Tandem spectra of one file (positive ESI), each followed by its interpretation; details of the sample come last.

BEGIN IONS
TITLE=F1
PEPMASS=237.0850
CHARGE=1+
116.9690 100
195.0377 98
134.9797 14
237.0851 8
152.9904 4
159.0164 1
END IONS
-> Reads as calcium adduct ion (CaC8H21O3S+). Confidence 0.93. Observed at 70.2 min.

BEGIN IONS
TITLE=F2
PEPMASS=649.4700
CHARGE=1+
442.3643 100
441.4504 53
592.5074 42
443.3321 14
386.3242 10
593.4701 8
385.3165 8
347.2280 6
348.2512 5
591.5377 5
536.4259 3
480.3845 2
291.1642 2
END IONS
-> Best ion formula, uncertain: C42H64O3P+. The selected precursor is its M+2 isotope peak. Confidence 0.51. Observed at 70.2 min.

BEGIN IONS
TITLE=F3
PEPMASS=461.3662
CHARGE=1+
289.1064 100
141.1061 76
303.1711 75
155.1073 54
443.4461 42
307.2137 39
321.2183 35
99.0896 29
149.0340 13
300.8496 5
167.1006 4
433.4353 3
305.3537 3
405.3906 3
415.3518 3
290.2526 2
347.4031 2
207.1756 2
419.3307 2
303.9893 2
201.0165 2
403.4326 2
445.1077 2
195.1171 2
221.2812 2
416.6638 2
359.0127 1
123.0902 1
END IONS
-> Best ion formula, uncertain: C29H49O4+. This scan alone may not settle the call. Much of the strong signal is not assigned to this ion. Observed at 70.3 min.

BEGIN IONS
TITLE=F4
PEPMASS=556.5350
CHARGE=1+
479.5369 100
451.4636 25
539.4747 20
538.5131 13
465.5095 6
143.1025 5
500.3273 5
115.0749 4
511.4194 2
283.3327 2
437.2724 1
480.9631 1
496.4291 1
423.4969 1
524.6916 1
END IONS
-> Best ion formula, uncertain: C34H70NO4+. This scan alone may not settle the call. Much of the strong signal is not assigned to this ion. Observed at 70.3 min.

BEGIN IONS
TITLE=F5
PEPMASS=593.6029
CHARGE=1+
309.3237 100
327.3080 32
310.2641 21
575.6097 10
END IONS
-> Best ion formula, uncertain: C38H77N2O2+. This scan alone may not settle the call. Observed at 70.3 min.

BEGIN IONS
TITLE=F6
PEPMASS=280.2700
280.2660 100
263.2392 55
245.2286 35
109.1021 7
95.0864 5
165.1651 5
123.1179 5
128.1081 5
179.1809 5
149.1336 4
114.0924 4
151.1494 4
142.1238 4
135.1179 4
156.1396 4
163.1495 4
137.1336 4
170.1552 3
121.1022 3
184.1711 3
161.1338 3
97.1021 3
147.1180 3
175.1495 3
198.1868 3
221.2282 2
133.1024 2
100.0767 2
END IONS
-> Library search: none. Formula: undetermined. Observed at 70.4 min.

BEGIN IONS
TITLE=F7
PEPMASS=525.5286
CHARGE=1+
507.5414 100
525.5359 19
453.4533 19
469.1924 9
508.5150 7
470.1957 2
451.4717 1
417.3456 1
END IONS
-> The ion is C34H69O3+. This scan alone may not settle the call. Much of the strong signal is not assigned to this ion. Observed at 70.5 min.

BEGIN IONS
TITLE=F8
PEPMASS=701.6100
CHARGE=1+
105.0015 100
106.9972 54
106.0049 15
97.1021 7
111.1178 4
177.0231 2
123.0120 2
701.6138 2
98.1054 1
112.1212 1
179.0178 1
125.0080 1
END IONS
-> Best ion formula, uncertain: C43H82NaO5+. Another ion of the same compound would help confirm this. Much of the strong signal is not assigned to this ion. Observed at 70.5 min.

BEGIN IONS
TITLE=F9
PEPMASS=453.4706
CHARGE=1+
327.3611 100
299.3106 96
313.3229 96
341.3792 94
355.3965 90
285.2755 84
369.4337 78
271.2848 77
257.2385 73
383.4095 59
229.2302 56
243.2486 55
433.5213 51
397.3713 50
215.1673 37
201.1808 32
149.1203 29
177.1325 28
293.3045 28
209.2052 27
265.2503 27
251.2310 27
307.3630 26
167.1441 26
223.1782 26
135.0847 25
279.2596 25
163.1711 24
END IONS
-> Best ion formula, uncertain: C30H61O2+. Much of the strong signal is not assigned to this ion. Observed at 70.6 min.

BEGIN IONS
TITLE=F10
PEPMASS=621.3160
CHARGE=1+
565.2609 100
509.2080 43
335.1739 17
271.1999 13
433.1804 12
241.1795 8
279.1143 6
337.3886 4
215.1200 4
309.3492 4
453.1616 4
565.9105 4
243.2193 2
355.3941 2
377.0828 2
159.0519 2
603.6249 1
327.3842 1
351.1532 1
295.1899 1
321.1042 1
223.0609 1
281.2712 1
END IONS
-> The ion is C33H51O7P2+. This scan alone may not settle the call. Observed at 70.6 min.

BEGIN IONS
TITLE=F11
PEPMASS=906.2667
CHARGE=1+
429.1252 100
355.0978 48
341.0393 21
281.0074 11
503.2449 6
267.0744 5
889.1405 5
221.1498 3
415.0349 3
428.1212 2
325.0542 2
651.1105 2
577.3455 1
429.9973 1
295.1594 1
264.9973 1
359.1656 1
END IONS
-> Likely siloxane background ion. This scan alone may not settle the call. Confidence 0.93. Observed at 70.6 min.

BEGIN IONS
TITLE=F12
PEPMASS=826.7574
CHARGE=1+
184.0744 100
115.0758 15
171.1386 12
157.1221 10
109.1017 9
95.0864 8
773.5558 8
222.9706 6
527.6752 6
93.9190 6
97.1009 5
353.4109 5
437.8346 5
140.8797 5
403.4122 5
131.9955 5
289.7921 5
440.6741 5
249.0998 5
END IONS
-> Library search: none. Formula: undetermined. Fragments with one fitting formula: 109.1017 C8H13+, 95.0864 C7H11+. Observed at 70.7 min.

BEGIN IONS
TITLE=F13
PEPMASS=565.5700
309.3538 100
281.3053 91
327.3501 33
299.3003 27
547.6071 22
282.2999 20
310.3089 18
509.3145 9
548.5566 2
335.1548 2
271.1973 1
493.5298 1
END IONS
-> The ion is C36H73N2O2+. This scan alone may not settle the call. Observed at 71.0 min.

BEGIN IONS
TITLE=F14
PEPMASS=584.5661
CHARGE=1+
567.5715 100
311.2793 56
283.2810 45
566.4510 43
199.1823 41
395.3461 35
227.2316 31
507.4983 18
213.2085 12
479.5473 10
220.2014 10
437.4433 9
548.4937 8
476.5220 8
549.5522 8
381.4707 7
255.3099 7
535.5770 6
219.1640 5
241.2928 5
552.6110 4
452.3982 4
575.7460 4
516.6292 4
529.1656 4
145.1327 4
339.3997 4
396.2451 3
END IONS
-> Best ion formula, uncertain: C36H74NO4+. Much of the strong signal is not assigned to this ion. Observed at 71.1 min.

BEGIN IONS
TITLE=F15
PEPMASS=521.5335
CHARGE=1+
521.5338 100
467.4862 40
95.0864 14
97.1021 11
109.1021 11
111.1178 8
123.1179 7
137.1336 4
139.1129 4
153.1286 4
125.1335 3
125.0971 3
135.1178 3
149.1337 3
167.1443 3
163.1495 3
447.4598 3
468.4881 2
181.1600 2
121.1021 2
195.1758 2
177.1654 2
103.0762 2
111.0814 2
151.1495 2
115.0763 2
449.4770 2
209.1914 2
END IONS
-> Best ion formula, uncertain: C35H69O2+. Another ion of the same compound would help confirm this. Confidence 0.81. Observed at 71.2 min.
Peak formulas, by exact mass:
95.0864 = C7H11+
97.1021 = C7H13+
103.0762 = C5H11O2+
109.1021 = C8H13+
111.0814 = C7H11O+
111.1178 = C8H15+
115.0763 = C6H11O2+
121.1021 = C9H13+
123.1179 = C9H15+
125.0971 = C8H13O+
125.1335 = C9H17+
135.1178 = C10H15+
137.1336 = C10H17+
139.1129 = C9H15O+
149.1337 = C11H17+
151.1495 = C11H19+
153.1286 = C10H17O+
163.1495 = C12H19+
167.1443 = C11H19O+
177.1654 = C13H21+
181.1600 = C12H21O+
195.1758 = C13H23O+
209.1914 = C14H25O+
447.4598 = C31H59O+
449.4770 = C31H61O+
467.4862 = C31H63O2+
521.5338 = C35H69O2+ precursor

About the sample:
Organism or sample type: Mus musculus
Instrument: LTQ Orbitrap Velos
Preparation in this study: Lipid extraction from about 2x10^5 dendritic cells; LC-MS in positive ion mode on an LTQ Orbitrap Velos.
Treatment: West Nile virus wild type (WNV-NY)
Material: dendritic cells
Time: 24 h
Method: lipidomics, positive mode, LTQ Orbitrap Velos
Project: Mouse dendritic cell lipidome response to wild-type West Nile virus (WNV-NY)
Keywords: omics, proteomics, West Nile virus
Accession: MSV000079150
